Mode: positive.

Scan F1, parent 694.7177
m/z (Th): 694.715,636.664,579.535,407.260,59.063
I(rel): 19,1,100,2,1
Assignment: Likely inorganic or metal-containing ion. Retention time: 9.3 min.

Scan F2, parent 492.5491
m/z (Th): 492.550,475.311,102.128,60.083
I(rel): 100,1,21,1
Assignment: Best ion formula, uncertain: C34H70N+. Likely class: Organonitrogen compounds. Retention time: 9.4 min.
Assigned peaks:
492.550 = precursor
102.128 = C6H16N+
Structure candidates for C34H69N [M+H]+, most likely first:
CCCCCCCCCC(CCCCCCCC1CC1CCCCCCCC)N(C)CCC(C)C (23%)
none of these (77%)

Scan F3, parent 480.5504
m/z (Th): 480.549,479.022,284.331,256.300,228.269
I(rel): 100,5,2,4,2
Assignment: Ion formula C33H70N+; adduct and structure open. Likely class: Organonitrogen compounds. Retention time: 9.5 min.
Assigned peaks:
480.549 = precursor
284.331 = C19H42N+ (loss of C14H28)
256.300 = C17H38N+
228.269 = C15H34N+
Structure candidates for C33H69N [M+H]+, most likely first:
N-hexadecyl-N-methylhexadecan-1-amine, CCCCCCCCCCCCCCCCN(C)CCCCCCCCCCCCCCCC (30%)
N-methyl-N-tetradecyloctadecan-1-amine, CCCCCCCCCCCCCCCCCCN(C)CCCCCCCCCCCCCC (9%)
N-methyl-N-(14-methylpentadecyl)hexadecan-1-amine, CCCCCCCCCCCCCCCCN(C)CCCCCCCCCCCCCC(C)C (4%)
none of these (57%)

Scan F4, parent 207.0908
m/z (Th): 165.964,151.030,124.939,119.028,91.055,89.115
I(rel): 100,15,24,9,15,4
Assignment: Likely inorganic or metal-containing ion. This scan alone may not settle the call. Retention time: 9.7 min.

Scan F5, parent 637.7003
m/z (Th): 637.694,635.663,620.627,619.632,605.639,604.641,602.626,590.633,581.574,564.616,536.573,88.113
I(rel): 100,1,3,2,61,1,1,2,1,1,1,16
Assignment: Likely inorganic or metal-containing ion. Retention time: 9.7 min.

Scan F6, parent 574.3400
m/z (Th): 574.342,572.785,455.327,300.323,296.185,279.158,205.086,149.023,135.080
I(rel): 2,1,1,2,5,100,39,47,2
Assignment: Best ion formula, uncertain: C32H48NO8+. Another ion of the same compound would help confirm this. Retention time: 9.8 min.
Assigned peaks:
574.342 = precursor
296.185 = C16H26NO4+
279.158 = C16H23O4+
205.086 = C12H13O3+
149.023 = C8H5O3+

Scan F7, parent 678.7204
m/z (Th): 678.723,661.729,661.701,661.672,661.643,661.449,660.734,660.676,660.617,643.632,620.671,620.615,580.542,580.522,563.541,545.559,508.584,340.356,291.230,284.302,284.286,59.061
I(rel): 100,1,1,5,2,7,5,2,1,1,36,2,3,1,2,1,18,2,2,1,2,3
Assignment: Likely inorganic or metal-containing ion. Retention time: 9.9 min.

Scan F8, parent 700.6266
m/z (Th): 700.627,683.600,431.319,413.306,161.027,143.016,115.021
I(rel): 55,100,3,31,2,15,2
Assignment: [M+NH4]+ of C42H82O4S; a weak lead is octadecyl 3-(3-octadecoxy-3-oxopropyl)sulfanylpropanoate, CCCCCCCCCCCCCCCCCCOC(=O)CCSCCC(=O)OCCCCCCCCCCCCCCCCCC or something close to it. Retention time: 9.9 min.
Assigned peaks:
700.627 = precursor
683.600 = C42H83O4S+ (loss of NH3)
143.016 = C6H7O2S+
Structure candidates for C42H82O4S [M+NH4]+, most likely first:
octadecyl 3-(3-octadecoxy-3-oxopropyl)sulfanylpropanoate, CCCCCCCCCCCCCCCCCCOC(=O)CCSCCC(=O)OCCCCCCCCCCCCCCCCCC (52%)
CC(C)CCCCCCCCCCCCCCCOC(=O)CCSCCC(=O)OCCCCCCCCCCCCCCCC(C)C (11%)
none of these (37%)

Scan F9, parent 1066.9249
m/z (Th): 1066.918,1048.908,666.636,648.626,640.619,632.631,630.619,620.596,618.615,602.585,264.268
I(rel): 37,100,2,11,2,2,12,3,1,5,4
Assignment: [M+H]+ of C64H123NO10; a weak lead is CCCCCCCCCCCC=CC(O)C(COC1OC(CO)C(O)C(O)C1OC(=O)CCCCCCCCCCCCCCC)NC(=O)C(O)CCCCCCCCCCCCCCCCCCCCCCCC or something close to it. Likely class: Sphingolipids. Retention time: 10.0 min.
Assigned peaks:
1066.918 = precursor
1048.908 = C64H122NO9+ (loss of H2O)
648.626 = C42H82NO3+
630.619 = C42H80NO2+
602.585 = C40H76NO2+

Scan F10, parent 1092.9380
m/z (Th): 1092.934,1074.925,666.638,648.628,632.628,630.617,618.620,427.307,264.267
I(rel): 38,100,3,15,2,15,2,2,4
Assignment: Ion C66H126NO10+, likely [M+H]+ of C66H125NO10; structure open. Likely class: Sphingolipids. Retention time: 10.0 min.
Assigned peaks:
1092.934 = precursor
1074.925 = C66H124NO9+ (loss of H2O)
648.628 = C42H82NO3+
630.617 = C42H80NO2+
Structure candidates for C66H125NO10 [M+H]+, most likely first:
CCCCCCC=CCCCCCCCCCC(=O)OC1C(OCC(NC(=O)C(O)CCCCCCCCCCCCCCCCCCCCCC)C(O)C=CCCCCCCCCCCCCC)OC(CO)C(O)C1O (15%)
none of these (85%)

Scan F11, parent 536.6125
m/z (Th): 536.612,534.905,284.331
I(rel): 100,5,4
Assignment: Ion C37H78N+, likely [M]+ of C37H78N; structure open. Retention time: 10.3 min.

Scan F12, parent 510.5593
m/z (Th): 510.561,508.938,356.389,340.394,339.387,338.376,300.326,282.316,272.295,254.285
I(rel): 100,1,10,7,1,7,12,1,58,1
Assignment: Ion C34H72NO+, likely [M]+ of C34H72NO; structure open. Retention time: 10.4 min.
Assigned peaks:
510.561 = precursor
356.389 = C23H50NO+ (loss of C11H22)
340.394 = C23H50N+ (loss of C11H22O)
338.376 = C23H48N+ (loss of C11H24O)
300.326 = C19H42NO+
272.295 = C17H38NO+
Structure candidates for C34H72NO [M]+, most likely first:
CCCCCCCCCCCCCCCCC[N+](CCO)(CCCC)CCCCCCCCCCC (in silico) (14%)
none of these (86%)

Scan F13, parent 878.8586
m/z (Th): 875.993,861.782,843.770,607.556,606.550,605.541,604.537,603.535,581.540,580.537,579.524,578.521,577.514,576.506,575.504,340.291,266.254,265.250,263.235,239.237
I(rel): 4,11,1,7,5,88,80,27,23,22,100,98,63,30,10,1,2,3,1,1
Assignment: Best ion formula, uncertain: C56H112NO5+. Some main peaks are unassigned, so the spectrum may be mixed. Retention time: 10.6 min.

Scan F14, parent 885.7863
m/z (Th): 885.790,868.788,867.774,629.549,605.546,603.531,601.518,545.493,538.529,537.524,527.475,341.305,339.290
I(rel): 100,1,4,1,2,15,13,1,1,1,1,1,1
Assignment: Best ion formula, uncertain: C57H105O6+. Retention time: 10.6 min.
Assigned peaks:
885.790 = precursor
867.774 = C57H103O5+ (loss of H2O)
629.549 = C41H73O4+
603.531 = C39H71O4+
601.518 = C39H69O4+
545.493 = C36H65O3+
341.305 = C21H41O3+

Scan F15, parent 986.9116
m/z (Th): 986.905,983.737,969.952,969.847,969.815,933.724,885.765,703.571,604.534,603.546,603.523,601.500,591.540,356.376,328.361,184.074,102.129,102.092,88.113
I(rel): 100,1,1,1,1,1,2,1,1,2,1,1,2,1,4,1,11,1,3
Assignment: Best ion formula, uncertain: C63H120NO6+. This scan alone may not settle the call. Retention time: 10.7 min.
Assigned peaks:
986.905 = precursor
603.523 = C38H69NO4+•

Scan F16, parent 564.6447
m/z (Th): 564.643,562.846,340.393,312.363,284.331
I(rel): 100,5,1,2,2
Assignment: Best ion formula, uncertain: C39H82N+. Retention time: 10.7 min.

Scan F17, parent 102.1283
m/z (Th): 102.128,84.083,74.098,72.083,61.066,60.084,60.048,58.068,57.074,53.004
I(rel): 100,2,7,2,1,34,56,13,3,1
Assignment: Best ion formula, uncertain: C6H16N+. Possibly formed in the source. Retention time: 11.0 min.

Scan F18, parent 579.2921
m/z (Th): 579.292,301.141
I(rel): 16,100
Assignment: Ion formula C32H44NaO8+; adduct and structure open. This scan alone may not settle the call. Retention time: 11.0 min.
Assigned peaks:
579.292 = precursor
301.141 = C16H22NaO4+

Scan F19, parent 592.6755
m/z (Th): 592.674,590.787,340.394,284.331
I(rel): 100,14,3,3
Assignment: Best ion formula, uncertain: C41H86N+. Retention time: 11.0 min.

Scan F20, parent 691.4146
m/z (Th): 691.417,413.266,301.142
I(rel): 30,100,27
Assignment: Ion formula C40H60NaO8+; adduct and structure open. This scan alone may not settle the call. Retention time: 11.4 min.

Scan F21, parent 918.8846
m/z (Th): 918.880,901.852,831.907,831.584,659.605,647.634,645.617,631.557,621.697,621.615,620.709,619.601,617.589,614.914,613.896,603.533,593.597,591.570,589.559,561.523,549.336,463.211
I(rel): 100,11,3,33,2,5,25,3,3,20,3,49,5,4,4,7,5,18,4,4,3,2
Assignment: Best ion formula, uncertain: C59H116NO5+. Retention time: 11.4 min.
Assigned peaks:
918.880 = precursor
647.634 = C43H83O3+
645.617 = C43H81O3+
621.615 = C41H81O3+
620.709 = C43H90N+
619.601 = C41H79O3+
617.589 = C41H77O3+
591.570 = C39H75O3+
561.523 = C37H69O3+

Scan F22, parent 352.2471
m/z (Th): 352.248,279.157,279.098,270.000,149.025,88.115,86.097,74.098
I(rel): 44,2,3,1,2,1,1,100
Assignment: Ion formula C20H34NO4+; adduct and structure open. This scan alone may not settle the call. Retention time: 11.6 min.

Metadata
Organism or sample type: Mus musculus
Time: 24 weeks of age
Material: dorsal root ganglia
Strain: C57BL/6
Treatment: high-fat diet
Study: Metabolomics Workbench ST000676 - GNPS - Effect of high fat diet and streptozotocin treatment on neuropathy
